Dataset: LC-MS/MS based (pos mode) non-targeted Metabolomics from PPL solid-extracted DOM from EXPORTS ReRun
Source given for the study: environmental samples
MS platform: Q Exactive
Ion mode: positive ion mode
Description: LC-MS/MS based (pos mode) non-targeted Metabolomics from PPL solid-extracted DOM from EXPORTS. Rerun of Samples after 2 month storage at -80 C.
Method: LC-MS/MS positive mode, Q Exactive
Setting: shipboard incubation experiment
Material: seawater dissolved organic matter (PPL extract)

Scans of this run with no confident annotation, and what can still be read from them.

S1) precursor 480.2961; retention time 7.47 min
msms = {55.019: 3, 57.071: (9, "C4H9+"), 74.097: (100, "C4H12N+"), 81.070: (5, "C6H9+"), 87.044: 3, 89.060: 3, 99.044: (30, "C5H7O2+"), 99.081: 3, 114.092: 2, 145.102: 3, 215.128: 2, 303.320: 3}
Annotation: Tentative composition C26H42NO7+. Another ion of the same compound would help confirm this. Confidence 0.59.

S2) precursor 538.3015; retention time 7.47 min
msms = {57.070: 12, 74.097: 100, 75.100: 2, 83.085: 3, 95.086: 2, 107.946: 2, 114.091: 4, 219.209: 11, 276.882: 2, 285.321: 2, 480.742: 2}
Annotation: Ranked ion formulas (unconfirmed): C28H44NO9+, score 0.52. Fragments with one fitting formula: 74.097 C4H12N+, 57.070 C4H9+.

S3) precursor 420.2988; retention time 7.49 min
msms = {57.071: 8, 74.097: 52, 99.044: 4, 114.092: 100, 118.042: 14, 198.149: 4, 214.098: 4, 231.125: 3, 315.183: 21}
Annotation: Fragments with one fitting formula: 114.092 C6H12NO+, 74.097 C4H12N+.

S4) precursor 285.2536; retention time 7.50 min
msms = {71.086: (10, "C5H11+"), 85.065: (6, "C5H9O+"), 88.113: (22, "C5H14N+"), 110.060: 3, 152.143: 3, 170.154: (92, "C10H20NO+"), 197.165: (6, "C11H21N2O+ (loss of C5H12O)"), 198.149: (100, "C11H20NO2+ (loss of C5H13N)"), 240.232: (10, "C15H30NO+ (loss of CH3NO)"), 285.253: (6, "C16H33N2O2+ precursor")}
Annotation: Tentatively N,N'-dipentylhexanediamide, CCCCCNC(=O)CCCCC(=O)NCCCCC (C16H32N2O2, [M+H]+). Class: Fatty Acyls. Confidence 0.59.
Structure candidates for C16H32N2O2 [M+H]+, most likely first: N,N'-dipentylhexanediamide, CCCCCNC(=O)CCCCC(=O)NCCCCC (0.59); N,N'-bis(3-methylbutyl)hexanediamide, CC(C)CCNC(=O)CCCCC(=O)NCCC(C)C (0.06); something else (0.35)

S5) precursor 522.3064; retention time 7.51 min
msms = {52.928: 2, 57.070: (11, "C4H9+"), 74.097: (100, "C4H12N+"), 110.896: 2, 219.162: (11, "C14H21NO+•"), 439.172: 2}
Annotation: Tentative composition C28H44NO8+. Confidence 0.66.

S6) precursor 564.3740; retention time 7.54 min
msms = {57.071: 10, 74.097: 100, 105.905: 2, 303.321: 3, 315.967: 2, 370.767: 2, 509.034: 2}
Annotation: Ranked ion formulas (unconfirmed): C28H54NO10+, score 0.39. Fragments with one fitting formula: 74.097 C4H12N+.

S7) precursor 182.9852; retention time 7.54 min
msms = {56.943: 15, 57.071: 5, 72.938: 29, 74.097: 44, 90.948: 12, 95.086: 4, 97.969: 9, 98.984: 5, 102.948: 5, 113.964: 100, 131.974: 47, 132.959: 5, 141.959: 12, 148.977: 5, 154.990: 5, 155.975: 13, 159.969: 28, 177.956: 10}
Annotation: Likely inorganic or metal-containing ion. Confidence 0.80.

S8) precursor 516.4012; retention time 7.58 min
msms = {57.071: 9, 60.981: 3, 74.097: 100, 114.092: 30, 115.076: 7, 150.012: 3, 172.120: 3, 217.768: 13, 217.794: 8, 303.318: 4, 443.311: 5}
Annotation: Ranked ion formulas (unconfirmed): C27H54N3O6+, score 0.18. Fragments with one fitting formula: 115.076 C6H11O2+, 114.092 C6H12NO+, 74.097 C4H12N+, 57.071 C4H9+.
